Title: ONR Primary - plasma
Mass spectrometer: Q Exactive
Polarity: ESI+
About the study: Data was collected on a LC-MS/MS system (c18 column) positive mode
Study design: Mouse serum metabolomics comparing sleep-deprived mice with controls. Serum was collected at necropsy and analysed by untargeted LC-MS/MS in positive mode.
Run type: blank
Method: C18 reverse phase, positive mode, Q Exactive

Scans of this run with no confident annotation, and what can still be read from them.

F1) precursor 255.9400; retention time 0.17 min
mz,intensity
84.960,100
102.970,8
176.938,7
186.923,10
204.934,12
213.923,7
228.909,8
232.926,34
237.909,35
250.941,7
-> Likely inorganic or metal-containing ion.

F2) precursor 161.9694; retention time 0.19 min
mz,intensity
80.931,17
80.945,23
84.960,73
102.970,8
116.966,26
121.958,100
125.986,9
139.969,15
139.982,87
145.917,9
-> Likely inorganic or metal-containing ion.

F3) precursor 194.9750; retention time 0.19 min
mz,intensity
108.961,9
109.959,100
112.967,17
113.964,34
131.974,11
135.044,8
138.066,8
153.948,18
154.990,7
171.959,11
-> Likely inorganic or metal-containing ion.

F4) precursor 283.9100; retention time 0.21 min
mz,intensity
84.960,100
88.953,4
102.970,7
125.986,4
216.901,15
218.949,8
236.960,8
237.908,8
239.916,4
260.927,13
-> Likely inorganic or metal-containing ion.

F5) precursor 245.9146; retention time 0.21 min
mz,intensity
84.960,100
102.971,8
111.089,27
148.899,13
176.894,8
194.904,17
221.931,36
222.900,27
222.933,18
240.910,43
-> Likely inorganic or metal-containing ion.

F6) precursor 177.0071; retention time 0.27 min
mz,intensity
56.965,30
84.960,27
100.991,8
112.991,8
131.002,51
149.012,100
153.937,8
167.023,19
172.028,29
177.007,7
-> Reads as calcium adduct ion (CaC4H9O5+).

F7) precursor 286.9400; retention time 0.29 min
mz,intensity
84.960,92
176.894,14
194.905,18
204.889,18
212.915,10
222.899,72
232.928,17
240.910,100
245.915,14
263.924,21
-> Likely inorganic or metal-containing ion.

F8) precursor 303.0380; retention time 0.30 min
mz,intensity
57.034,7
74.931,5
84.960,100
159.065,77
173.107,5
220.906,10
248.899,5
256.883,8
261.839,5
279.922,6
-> Small ions: 57.034 C3H5O+. Formula: undetermined. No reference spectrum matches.

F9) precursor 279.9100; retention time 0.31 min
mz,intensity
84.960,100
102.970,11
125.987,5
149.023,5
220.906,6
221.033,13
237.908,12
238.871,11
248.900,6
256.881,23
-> Likely inorganic or metal-containing ion.

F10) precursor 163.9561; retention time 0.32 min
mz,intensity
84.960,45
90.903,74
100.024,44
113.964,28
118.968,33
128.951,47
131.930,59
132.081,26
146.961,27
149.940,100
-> Likely inorganic or metal-containing ion.

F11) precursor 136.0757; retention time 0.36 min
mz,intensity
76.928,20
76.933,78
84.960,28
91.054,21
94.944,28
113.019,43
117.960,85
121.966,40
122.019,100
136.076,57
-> Ion formula probably C8H10NO+. Much of the strong signal is not assigned to this ion.

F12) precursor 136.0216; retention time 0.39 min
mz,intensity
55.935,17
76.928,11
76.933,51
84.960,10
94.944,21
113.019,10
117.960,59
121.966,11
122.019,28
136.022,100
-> Likely inorganic or metal-containing ion.

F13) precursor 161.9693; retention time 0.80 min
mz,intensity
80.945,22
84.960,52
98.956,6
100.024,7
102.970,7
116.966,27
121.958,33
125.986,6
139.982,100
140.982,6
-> Likely inorganic or metal-containing ion.

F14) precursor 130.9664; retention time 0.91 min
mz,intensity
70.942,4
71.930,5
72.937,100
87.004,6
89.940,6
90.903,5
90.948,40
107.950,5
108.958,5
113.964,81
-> Likely inorganic or metal-containing ion.

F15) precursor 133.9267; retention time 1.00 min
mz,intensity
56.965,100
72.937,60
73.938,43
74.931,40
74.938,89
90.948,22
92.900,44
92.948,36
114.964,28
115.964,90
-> Likely inorganic or metal-containing ion.
